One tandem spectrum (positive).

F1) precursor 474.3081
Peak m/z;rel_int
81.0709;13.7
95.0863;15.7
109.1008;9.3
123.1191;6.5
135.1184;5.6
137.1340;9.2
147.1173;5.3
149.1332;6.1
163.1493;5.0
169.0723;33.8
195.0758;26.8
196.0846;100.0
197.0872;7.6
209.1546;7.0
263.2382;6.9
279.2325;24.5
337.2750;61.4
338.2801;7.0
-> Fragments with one fitting formula: 163.1493 C12H19+, 149.1332 C11H17+, 147.1173 C11H15+, 95.0863 C7H11+, 81.0709 C6H9+. Formula: undetermined. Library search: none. Retention time: 6.7 min.

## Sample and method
Source given for the study: food metagenome
Mass spectrometer: maXis
Preparation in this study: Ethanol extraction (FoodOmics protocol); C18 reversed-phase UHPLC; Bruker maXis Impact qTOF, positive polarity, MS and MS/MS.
Extract: ethanol
Method: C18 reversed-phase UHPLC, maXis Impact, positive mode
Material: beef
Data set: Sytem wide MS class 2018 FoodOmics - Full
Tags: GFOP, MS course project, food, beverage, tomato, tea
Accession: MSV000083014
